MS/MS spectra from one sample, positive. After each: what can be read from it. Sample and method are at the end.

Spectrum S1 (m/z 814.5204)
(184.074,999) [C5H15NO4P+] | (86.097,94) [C5H12N+] | (79.055,42) [C6H7+] | (388.034,40) | (228.145,38) | (206.093,36)
What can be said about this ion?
Best ion formula, uncertain: C43H77NO11P+. Retention time: 1.8 min. Collision energy 30.

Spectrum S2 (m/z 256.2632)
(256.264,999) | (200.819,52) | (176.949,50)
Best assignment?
The ion is C16H34NO+. This scan alone may not settle the call. Retention time: 1.8 min. Collision energy 30.

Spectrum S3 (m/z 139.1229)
(139.123,999) [C8H15N2+ (precursor)] | (110.084,53) | (83.061,33) [C4H7N2+ loss of C4H8] | (109.077,14) [C6H9N2+ loss of C2H6] | (104.103,6)
Identity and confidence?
Ion C8H15N2+, likely [M+H]+ of C8H14N2; structure open. Retention time: 1.9 min. Collision energy 30.

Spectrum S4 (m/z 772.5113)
(184.073,999) [C9H12O4+•] | (613.475,128) [C39H66O3P+] | (541.120,101) | (277.216,97) | (574.035,95) | (591.590,95) | (444.054,94) | (462.285,94) [C19H45NO9P+] | (93.873,85) | (73.963,80)
Which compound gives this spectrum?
Best ion formula, uncertain: C41H75NO10P+. Retention time: 1.9 min. Collision energy 30.

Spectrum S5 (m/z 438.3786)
(89.060,999) | (133.086,801) | (242.755,290) | (239.148,287) | (125.062,287) | (71.087,252) [C5H11+] | (83.062,243) | (57.071,221) [C4H9+] | (80.044,217)
Best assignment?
Ion C23H52NO6+, likely [M+NH4]+ of C23H48O6; structure open. Class: Organooxygen compounds. Retention time: 1.9 min. Collision energy 30.
Possible structures for C23H48O6 [M+NH4]+ (probability): 19% 2-[2-[2-[2-(2-tridecoxyethoxy)ethoxy]ethoxy]ethoxy]ethanol, CCCCCCCCCCCCCOCCOCCOCCOCCOCCO; 13% CCCCCCCCCCCC(C)OCCOCCOCCOCCOCCO (in silico); 68% other

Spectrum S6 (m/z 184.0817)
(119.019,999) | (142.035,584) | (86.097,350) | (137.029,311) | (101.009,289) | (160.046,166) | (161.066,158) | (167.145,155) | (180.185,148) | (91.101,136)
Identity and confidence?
Reads as magnesium adduct ion (MgC7H14NO3+). Retention time: 1.9 min. Collision energy 30.

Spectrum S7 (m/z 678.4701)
(184.074,999) [C5H15NO4P+] | (86.097,59) [C5H12N+] | (618.180,37) | (125.000,21)
Which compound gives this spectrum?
Ion C35H69NO9P+, likely [M+H]+ of C35H68NO9P; structure open. Retention time: 1.9 min. Collision energy 30.

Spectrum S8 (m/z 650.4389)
(184.074,999) [C5H15NO4P+] | (115.878,160) | (429.243,156) | (86.097,145) [C5H12N+] | (216.973,144) | (58.909,101)
Annotation?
Likely the lipid PC 25:1;O (C33H64NO9P, [M+H]+). Retention time: 1.9 min. Collision energy 30.

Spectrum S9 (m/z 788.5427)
(184.074,999) [C5H15NO4P+] | (86.097,80) [C5H12N+] | (125.000,30)
What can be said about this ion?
Likely the lipid PS 36:2 (C42H78NO10P, [M+H]+). Retention time: 1.9 min. Collision energy 30.

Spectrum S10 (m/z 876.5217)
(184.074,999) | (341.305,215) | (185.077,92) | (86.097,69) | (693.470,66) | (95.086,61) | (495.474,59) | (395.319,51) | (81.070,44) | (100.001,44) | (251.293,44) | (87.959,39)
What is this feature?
Low-mass fragments fit 95.086 C7H11+, 86.097 C5H12N+. Formula: undetermined. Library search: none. Retention time: 1.9 min. Collision energy 30.

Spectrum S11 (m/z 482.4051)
(89.061,999) | (133.086,825) | (57.071,305) [C4H9+] | (341.303,296) | (441.332,241) | (327.205,239) | (362.405,218) | (165.045,216) | (71.086,198) [C5H11+] | (126.945,193)
Annotation?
Tentatively CCCCCCCCCCCCCOCCOCCOCCOCCOCCOCCO or a related isomer (C25H52O7, [M+NH4]+). Retention time: 2.0 min. Collision energy 30.
Possible structures for C25H52O7 [M+NH4]+ (probability): 29% CCCCCCCCCCCCCOCCOCCOCCOCCOCCOCCO; 4% CC(C)CCCCCCCCCCOCCOCCOCCOCCOCCOCCO; 67% other

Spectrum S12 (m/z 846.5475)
(184.074,999) [C5H15NO4P+] | (86.097,74) [C5H12N+] | (125.000,34) | (185.076,20)
Annotation?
A weak lead: PC 36:4;O4, C44H80NO12P, [M+H]+. Retention time: 2.0 min. Collision energy 30.

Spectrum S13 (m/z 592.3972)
(201.113,999) [C10H17O4+] | (81.071,901) [C6H9+] | (109.065,440) [C7H9O+] | (127.076,281) [C7H11O2+] | (392.292,277) | (294.316,264) [C20H40N+] | (183.102,186) [C10H15O3+] | (83.086,140) [C6H11+] | (81.075,136) | (250.118,131) | (415.480,129) | (378.435,124) | (96.070,119) | (80.978,118) | (133.855,113)
Best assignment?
Best ion formula, uncertain: C30H59NO8P+. Retention time: 2.0 min. Collision energy 30.

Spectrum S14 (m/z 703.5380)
(184.073,999) [C5H15NO4P+] | (86.097,59) [C5H12N+] | (441.258,37) | (207.177,35) | (541.312,34) | (301.899,33) | (680.846,33) | (683.429,32) | (291.951,30) | (250.882,29) | (198.943,29) | (289.103,28)
Annotation?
Likely the lipid PC O-30:3 (C38H72NO7P, [M+NH4]+). Retention time: 2.0 min. Collision energy 30.

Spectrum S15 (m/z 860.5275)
(184.073,999) [C5H15NO4P+] | (341.306,220) [C21H41O3+] | (71.086,68) [C5H11+] | (86.097,68) [C5H12N+] | (95.086,67) [C7H11+] | (81.071,61) [C6H9+] | (79.055,57) [C6H7+] | (155.010,53) [C3H8O5P+] | (125.000,51) [C2H6O4P+] | (257.190,47) | (88.040,46) [C3H6NO2+] | (97.102,44) [C7H13+] | (185.077,43) | (93.070,40) [C7H9+] | (299.200,39) | (109.102,36) | (395.316,36) | (91.055,34) | (69.071,32) | (83.086,32) | (479.371,32) | (67.055,30)
What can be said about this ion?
Best ion formula, uncertain: C44H79NO13P+. Retention time: 2.1 min. Collision energy 30.

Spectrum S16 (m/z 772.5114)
(184.074,999) [C5H15NO4P+] | (86.097,60) [C5H12N+] | (631.494,57) [C39H67O6+] | (81.071,54) [C6H9+] | (109.102,41) [C8H13+] | (95.086,40) [C7H11+] | (93.071,36) | (494.585,33) | (410.855,33) | (71.087,30) | (361.763,29) | (754.521,28) | (105.070,28) | (75.999,27) | (183.987,27) | (200.849,26) | (495.930,26) | (92.001,26) | (97.101,24) | (67.055,23)
Best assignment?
Best ion formula, uncertain: C41H75NO10P+. Retention time: 2.1 min. Collision energy 30.

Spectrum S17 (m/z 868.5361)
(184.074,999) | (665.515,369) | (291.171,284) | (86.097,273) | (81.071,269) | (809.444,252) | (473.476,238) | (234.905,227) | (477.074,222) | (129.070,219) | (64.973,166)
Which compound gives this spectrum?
Low-mass fragments fit 86.097 C5H12N+, 81.071 C6H9+. Formula: undetermined. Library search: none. Retention time: 2.1 min. Collision energy 30.

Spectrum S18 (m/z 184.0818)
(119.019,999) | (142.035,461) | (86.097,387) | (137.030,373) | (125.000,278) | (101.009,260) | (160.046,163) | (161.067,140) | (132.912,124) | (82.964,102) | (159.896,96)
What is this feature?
Precursor loses C3H6 to 142.035. Formula: undetermined. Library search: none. Retention time: 2.1 min. Collision energy 30.

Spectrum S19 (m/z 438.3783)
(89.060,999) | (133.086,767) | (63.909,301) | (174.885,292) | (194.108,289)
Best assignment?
Best ion formula, uncertain: C23H52NO6+. Retention time: 2.1 min. Collision energy 30.

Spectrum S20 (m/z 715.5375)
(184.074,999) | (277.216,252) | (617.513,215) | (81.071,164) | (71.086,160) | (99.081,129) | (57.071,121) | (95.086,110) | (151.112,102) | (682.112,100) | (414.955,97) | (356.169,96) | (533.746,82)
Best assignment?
Low-mass fragments fit 99.081 C6H11O+, 95.086 C7H11+, 81.071 C6H9+, 71.086 C5H11+. Formula: undetermined. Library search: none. The spectrum may be mixed. Retention time: 2.1 min. Collision energy 30.

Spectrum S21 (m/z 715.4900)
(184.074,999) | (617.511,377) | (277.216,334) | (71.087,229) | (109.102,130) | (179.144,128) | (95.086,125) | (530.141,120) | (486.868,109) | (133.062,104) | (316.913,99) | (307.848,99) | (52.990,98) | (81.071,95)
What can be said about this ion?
Low-mass fragments fit 109.102 C8H13+, 95.086 C7H11+, 81.071 C6H9+. Formula: undetermined. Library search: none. Retention time: 2.1 min. Collision energy 30.

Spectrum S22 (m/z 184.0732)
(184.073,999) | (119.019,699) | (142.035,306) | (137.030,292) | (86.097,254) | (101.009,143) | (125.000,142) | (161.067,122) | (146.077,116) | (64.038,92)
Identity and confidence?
The ion is C5H15NO4P+. This scan alone may not settle the call. The spectrum may be mixed. Retention time: 2.2 min. Collision energy 30.

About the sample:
Sample origin: Homo sapiens
MS platform: Thermo Q Exactive Orbitrap
Run details: method: reversed-phase C18, positive mode; extract: methanol; clinical group: healthy control; material: whole blood; disease state: Healthy control; sample source: Whole blood
Dataset: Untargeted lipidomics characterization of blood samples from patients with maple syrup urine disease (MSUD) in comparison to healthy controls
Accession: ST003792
